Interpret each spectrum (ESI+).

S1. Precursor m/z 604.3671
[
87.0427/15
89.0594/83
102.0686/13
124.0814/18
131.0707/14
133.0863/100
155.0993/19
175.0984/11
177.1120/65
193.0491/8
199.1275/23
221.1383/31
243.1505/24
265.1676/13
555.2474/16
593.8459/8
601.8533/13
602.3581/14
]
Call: Tentative composition C30H54NO11+. A better scan would help confirm this. (p = 0.86). It comes off at 217 s.
Peak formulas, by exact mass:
- 89.0594 = C4H9O2+
- 131.0707 = C6H11O3+
- 133.0863 = C6H13O3+
- 175.0984 = C11H13NO+•
- 177.1120 = C8H17O4+
- 193.0491 = C10H9O4+
- 221.1383 = C10H21O5+
- 265.1676 = C15H23NO3+•

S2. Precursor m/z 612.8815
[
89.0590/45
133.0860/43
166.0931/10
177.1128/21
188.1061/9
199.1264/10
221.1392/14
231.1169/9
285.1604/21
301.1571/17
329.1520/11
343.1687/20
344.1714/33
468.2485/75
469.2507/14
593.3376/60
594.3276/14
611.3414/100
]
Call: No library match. No confident formula. By mass alone: 133.0860 C6H13O3+. It comes off at 218 s.

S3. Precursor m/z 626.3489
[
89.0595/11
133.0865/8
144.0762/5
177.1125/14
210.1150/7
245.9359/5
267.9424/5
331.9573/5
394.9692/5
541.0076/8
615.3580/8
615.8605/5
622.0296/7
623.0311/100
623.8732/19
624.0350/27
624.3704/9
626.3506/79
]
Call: Tentative composition C30H53NNaO11+. This ion alone may not settle the call. Some main peaks are unassigned, so the spectrum may be mixed. It comes off at 218 s.

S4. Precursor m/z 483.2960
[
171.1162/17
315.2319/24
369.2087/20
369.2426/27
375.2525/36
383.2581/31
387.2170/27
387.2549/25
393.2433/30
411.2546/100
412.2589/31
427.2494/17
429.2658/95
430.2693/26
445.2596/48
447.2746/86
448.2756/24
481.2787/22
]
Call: Tentative composition C26H43O8+. (p = 0.63). It comes off at 219 s.
Peak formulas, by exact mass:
- 171.1162 = C13H15+
- 315.2319 = C21H31O2+
- 369.2426 = C24H33O3+
- 375.2525 = C23H35O4+
- 383.2581 = C25H35O3+
- 387.2170 = C23H31O5+
- 393.2433 = C26H33O3+
- 411.2546 = C26H35O4+
- 447.2746 = C26H39O6+

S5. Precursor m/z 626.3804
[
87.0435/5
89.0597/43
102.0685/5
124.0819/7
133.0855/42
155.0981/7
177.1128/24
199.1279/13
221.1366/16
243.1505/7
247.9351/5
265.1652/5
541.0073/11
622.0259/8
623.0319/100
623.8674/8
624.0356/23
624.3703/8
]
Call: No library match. No confident formula. By mass alone: 89.0597 C4H9O2+, 87.0435 C4H7O2+. It comes off at 219 s.

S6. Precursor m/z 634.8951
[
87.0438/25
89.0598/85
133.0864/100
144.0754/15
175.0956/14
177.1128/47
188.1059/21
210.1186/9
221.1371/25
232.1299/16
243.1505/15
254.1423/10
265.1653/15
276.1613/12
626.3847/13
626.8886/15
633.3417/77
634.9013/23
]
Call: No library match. No confident formula. By mass alone: 133.0864 C6H13O3+, 89.0598 C4H9O2+, 87.0438 C4H7O2+. It comes off at 219 s.

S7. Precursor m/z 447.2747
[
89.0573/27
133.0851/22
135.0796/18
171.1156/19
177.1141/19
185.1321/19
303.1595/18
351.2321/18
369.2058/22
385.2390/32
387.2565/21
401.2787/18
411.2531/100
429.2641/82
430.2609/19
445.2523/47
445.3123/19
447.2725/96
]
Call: Ion formula C26H39O6+; adduct and structure open. It comes off at 220 s.

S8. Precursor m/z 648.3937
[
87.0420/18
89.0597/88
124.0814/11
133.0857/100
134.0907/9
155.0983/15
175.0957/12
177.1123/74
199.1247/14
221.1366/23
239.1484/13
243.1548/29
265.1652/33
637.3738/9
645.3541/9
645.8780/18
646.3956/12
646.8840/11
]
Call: Tentative composition C32H58NO12+. A better scan would help confirm this. (p = 0.80). It comes off at 221 s.
Peak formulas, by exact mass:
- 89.0597 = C4H9O2+
- 133.0857 = C6H13O3+
- 175.0957 = C8H15O4+
- 177.1123 = C8H17O4+
- 239.1484 = C10H23O6+
- 265.1652 = C12H25O6+

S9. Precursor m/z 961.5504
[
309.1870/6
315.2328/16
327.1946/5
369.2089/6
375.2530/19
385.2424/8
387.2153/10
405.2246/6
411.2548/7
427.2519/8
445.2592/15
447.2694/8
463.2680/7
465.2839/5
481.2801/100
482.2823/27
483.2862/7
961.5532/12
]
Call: Tentative composition C52H81O16+. (p = 0.56). It comes off at 222 s.
Peak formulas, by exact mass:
- 315.2328 = C21H31O2+
- 327.1946 = C21H27O3+
- 375.2530 = C23H35O4+
- 385.2424 = C17H37O9+
- 387.2153 = C23H31O5+
- 411.2548 = C26H35O4+
- 445.2592 = C26H37O6+
- 447.2694 = C33H35O+
- 463.2680 = C26H39O7+
- 465.2839 = C26H41O7+
- 481.2801 = C26H41O8+
- 961.5532 = C52H81O16+ precursor

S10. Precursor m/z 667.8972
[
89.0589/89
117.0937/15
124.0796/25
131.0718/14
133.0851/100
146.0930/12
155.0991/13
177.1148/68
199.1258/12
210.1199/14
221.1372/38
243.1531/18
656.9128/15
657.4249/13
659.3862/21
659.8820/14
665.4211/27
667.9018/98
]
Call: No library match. No confident formula. It comes off at 222 s.

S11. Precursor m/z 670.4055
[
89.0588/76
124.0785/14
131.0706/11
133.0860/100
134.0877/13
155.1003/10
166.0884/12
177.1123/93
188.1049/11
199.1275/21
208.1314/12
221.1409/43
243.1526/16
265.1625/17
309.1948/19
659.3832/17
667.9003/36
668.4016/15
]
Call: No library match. No confident formula. By mass alone: 133.0860 C6H13O3+, 131.0706 C6H11O3+. It comes off at 222 s.

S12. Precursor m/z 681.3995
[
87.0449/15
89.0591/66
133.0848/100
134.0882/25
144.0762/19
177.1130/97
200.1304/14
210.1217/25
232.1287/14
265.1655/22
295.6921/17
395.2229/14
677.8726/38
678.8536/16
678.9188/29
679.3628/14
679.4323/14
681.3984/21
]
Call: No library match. No confident formula. By mass alone: 144.0762 C5H10N3O2+. It comes off at 223 s.

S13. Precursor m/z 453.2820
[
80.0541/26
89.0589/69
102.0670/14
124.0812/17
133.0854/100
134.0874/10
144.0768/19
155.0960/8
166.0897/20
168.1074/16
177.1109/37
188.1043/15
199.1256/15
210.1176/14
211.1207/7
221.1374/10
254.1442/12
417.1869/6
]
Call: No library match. No confident formula. By mass alone: 144.0768 C5H10N3O2+. It comes off at 223 s.

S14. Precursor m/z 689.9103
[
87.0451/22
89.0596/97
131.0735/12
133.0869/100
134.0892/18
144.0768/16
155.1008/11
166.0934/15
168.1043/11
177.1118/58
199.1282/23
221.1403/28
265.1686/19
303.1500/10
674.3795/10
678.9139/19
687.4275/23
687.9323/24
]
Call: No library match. No confident formula. By mass alone: 144.0768 C5H10N3O2+, 89.0596 C4H9O2+. It comes off at 224 s.

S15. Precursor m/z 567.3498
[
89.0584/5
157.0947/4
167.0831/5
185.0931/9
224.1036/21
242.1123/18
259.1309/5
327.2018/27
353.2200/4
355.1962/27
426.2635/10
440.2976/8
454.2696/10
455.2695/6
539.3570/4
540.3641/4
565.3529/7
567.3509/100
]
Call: Likely formula C27H46N6O7 ([M+H]+, ion C27H47N6O7+). A better scan would help confirm this. (p = 0.93). It comes off at 225 s.
Peak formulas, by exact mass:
- 185.0931 = C8H13N2O3+
- 224.1036 = C10H14N3O3+
- 242.1123 = C8H14N6O3+•
- 259.1309 = C12H15N6O+
- 327.2018 = C15H27N4O4+
- 353.2200 = C19H31NO5+•
- 454.2696 = C26H36N3O4+
- 539.3570 = C26H47N6O6+
- 567.3509 = C27H47N6O7+ precursor
Possible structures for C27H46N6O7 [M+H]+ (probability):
- Cyclo(glycylleucylvalylleucylprolylseryl), CC(C)CC1N=C(O)C(C(C)C)N=C(O)C(CC(C)C)N=C(O)CN=C(O)C(CO)N=C(O)C2CCCN2C1=O (0.08)
- CCC(C)C1NC(=O)CNC(=O)C(CO)NC(=O)C2CCCN2C(=O)C(C(C)CC)NC(=O)C(C(C)C)NC1=O (in silico) (0.06)
- none of these (0.86)

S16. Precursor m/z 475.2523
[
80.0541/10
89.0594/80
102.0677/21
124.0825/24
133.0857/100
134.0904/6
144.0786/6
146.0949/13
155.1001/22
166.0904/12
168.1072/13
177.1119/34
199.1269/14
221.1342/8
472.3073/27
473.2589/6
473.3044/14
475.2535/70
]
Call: Likely formula C21H40O10 ([M+Na]+, ion C21H40NaO10+). This ion alone may not settle the call. (p = 0.82). It comes off at 226 s.
Peak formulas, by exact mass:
- 89.0594 = C4H9O2+
- 133.0857 = C6H13O3+
- 177.1119 = C8H17O4+
- 475.2535 = C21H40NaO10+ precursor

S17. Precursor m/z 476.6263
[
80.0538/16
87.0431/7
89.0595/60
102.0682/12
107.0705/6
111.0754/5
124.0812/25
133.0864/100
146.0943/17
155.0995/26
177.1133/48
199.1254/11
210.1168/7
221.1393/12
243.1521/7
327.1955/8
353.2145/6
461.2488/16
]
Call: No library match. No confident formula. By mass alone: 133.0864 C6H13O3+, 107.0705 C4H11O3+, 89.0595 C4H9O2+. It comes off at 226 s.

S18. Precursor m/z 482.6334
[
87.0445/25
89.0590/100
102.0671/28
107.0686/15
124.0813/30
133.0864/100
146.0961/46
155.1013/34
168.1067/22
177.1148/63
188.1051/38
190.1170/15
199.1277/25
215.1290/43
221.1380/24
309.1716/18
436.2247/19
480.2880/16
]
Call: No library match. No confident formula. By mass alone: 146.0961 C10H12N+, 133.0864 C6H13O3+, 87.0445 C4H7O2+. It comes off at 226 s.

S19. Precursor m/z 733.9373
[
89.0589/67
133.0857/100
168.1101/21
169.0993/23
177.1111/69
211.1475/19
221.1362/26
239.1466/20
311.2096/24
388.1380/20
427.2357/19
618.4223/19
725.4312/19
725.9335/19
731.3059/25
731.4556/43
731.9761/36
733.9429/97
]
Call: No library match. No confident formula. By mass alone: 133.0857 C6H13O3+. It comes off at 226 s.

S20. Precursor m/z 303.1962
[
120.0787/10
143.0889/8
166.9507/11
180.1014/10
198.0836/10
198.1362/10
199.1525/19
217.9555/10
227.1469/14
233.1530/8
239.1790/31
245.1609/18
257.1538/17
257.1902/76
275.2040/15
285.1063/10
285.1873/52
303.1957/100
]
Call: Ion formula C19H27O3+; adduct and structure open. It comes off at 227 s.

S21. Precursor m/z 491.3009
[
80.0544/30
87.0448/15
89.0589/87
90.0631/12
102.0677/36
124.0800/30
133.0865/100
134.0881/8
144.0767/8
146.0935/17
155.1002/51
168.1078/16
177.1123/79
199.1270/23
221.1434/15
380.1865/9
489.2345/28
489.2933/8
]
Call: Tentative composition C28H43O7+. This ion alone may not settle the call. (p = 0.67). It comes off at 227 s.
Peak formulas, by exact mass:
- 87.0448 = C4H7O2+

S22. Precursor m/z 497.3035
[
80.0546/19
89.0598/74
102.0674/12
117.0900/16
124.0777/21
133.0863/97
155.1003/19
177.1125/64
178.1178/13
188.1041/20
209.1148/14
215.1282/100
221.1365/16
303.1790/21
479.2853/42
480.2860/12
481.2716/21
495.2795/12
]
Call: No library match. No confident formula. By mass alone: 133.0863 C6H13O3+, 89.0598 C4H9O2+. It comes off at 228 s.

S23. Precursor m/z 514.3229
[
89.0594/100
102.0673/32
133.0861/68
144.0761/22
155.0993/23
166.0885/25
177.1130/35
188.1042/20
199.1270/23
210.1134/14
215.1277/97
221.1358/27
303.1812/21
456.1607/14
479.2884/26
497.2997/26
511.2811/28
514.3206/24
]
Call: Likely formula C23H44O11 ([M+NH4]+, ion C23H48NO11+). (p = 0.89). It comes off at 228 s.
Peak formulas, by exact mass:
- 89.0594 = C4H9O2+
- 133.0861 = C6H13O3+
- 177.1130 = C8H17O4+
- 210.1134 = C11H16NO3+
- 215.1277 = C11H19O4+
- 514.3206 = C23H48NO11+ precursor
Possible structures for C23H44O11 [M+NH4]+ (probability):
- O=C(O)CCCCCCCC(=O)OCCOCCOCCOCCOCCOCCOCCO (in silico) (0.18)
- none of these (0.82)

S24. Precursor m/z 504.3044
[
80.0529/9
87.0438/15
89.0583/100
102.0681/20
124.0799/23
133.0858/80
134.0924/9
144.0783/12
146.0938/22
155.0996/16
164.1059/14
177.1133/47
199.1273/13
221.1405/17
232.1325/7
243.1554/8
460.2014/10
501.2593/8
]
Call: Tentative composition C21H46NO12+. A better scan would help confirm this. It comes off at 228 s.

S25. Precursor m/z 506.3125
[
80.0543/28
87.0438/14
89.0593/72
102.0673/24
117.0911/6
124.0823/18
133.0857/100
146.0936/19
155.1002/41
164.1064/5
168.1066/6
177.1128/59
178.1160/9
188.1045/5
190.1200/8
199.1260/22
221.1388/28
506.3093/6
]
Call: Tentative composition C28H44NO7+. This ion alone may not settle the call. (p = 0.70). It comes off at 229 s.
Peak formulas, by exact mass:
- 87.0438 = C4H7O2+
- 117.0911 = C6H13O2+
- 164.1064 = C10H14NO+
- 506.3093 = C28H44NO7+ precursor

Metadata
Source: Homo sapiens
Instrument: maXis impact HD
Study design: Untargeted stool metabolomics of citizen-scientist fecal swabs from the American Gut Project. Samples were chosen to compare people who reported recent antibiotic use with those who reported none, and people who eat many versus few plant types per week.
Extract: 90% ethanol-water
Method: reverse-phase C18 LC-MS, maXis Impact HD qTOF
Material: stool (fecal swab)
Title: American Gut Phase 1 - Metabolomics
Keywords: human, stool, fecal, metabolome
Accession: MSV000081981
